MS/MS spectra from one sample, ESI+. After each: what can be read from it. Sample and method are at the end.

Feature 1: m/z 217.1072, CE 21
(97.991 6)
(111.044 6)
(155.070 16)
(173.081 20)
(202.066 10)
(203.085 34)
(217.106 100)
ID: Ion formula probably C10H17O5+. The call may need more than this one scan. RT = 1741 s

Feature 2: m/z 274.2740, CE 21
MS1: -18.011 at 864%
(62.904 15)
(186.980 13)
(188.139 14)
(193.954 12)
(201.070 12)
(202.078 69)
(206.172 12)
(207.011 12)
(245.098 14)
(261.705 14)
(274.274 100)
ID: Ion formula probably C16H36NO2+. Some main peaks are unassigned, so the spectrum may be mixed. RT = 1743 s

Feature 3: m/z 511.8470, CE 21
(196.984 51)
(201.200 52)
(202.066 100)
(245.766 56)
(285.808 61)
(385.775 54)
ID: Reads as inorganic or metal-containing ion. RT = 1739 s

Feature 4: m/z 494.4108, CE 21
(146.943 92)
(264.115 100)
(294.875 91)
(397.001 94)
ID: Ion formula probably C30H54NO4+. The selected precursor is its M+2 isotope peak. RT = 1739 s

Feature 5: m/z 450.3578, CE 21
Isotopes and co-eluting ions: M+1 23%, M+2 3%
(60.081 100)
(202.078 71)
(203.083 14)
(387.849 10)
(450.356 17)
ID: Ion formula probably C27H48NO4+. This scan alone may not settle the call. RT = 1742 s.
Assigned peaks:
  m/z 60.081 C3H10N+
  m/z 450.356 precursor

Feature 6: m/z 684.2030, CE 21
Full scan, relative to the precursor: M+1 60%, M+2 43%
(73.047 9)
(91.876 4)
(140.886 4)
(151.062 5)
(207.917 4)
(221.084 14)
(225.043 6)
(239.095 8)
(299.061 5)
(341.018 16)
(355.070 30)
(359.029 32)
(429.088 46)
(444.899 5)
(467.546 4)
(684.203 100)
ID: Reads as siloxane background ion. RT = 1739 s

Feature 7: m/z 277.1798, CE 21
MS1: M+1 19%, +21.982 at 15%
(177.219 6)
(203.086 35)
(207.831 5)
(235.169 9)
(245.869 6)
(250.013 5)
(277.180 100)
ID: Ion formula probably C17H25O3+. This scan alone may not settle the call. RT = 1739 s

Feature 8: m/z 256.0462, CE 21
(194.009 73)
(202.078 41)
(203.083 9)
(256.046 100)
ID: Ion formula probably C11H14NO2S2+. This scan alone may not settle the call. The spectrum may be mixed. RT = 1743 s.
Assigned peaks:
  m/z 194.009 C9H8NS2+ loss of C2H6O2
  m/z 256.046 precursor

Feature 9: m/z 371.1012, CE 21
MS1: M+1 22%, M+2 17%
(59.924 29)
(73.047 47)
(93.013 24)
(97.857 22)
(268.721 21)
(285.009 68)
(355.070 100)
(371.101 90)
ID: Reads as siloxane background ion. RT = 1740 s

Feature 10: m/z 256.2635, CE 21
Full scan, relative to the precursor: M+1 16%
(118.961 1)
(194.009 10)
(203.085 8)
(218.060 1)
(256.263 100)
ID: Ion formula probably C16H34NO+. RT = 1739 s

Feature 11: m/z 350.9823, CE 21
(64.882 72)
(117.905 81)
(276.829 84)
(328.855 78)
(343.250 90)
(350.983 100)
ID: Reads as inorganic or metal-containing ion. The spectrum may be mixed. RT = 1740 s

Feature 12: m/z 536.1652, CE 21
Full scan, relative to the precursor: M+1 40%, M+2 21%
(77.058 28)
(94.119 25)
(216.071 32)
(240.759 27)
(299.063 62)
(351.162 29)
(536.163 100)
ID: Reads as siloxane background ion. This scan alone may not settle the call. RT = 1739 s

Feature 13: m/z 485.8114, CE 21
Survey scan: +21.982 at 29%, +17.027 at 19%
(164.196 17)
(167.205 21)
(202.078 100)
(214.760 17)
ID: Reads as inorganic or metal-containing ion. This scan alone may not settle the call. RT = 1742 s

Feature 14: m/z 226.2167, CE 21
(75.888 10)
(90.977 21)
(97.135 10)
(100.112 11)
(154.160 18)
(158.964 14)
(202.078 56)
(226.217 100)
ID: Ion formula probably C14H28NO+. This scan alone may not settle the call. The spectrum may be mixed. RT = 1742 s

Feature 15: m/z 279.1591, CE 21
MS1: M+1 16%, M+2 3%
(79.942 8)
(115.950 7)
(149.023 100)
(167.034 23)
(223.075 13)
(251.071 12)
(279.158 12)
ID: Tentatively MEHP, CCCCC(CC)COC(=O)c1ccccc1C(=O)O (C16H22O4, [M+H]+). RT = 1739 s.
Ranked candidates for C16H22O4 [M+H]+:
  64% MEHP, CCCCC(CC)COC(=O)c1ccccc1C(=O)O
  4% Octyl hydrogen phthalate, CCCCCCCCOC(=O)c1ccccc1C(=O)O
  32% not listed
Assigned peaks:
  m/z 149.023 C8H5O3+
  m/z 167.034 C8H7O4+
  m/z 279.158 precursor

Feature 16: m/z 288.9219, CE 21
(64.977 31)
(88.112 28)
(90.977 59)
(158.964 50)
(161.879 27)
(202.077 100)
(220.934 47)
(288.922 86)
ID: Reads as inorganic or metal-containing ion. RT = 1741 s

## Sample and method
Source: Homo sapiens; human cytomegalovirus
MS platform: Thermo Orbitrap Exploris 240
Study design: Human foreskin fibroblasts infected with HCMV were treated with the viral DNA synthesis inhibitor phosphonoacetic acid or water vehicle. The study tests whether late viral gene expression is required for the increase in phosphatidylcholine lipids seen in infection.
Method: positive mode, reversed phase C18
Dose: 100 ug/mL
Material: cultured primary fibroblast cells
Time: 72 hours post infection
Treatment: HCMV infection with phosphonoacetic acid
Strain: primary human foreskin fibroblasts (HFF)
Project: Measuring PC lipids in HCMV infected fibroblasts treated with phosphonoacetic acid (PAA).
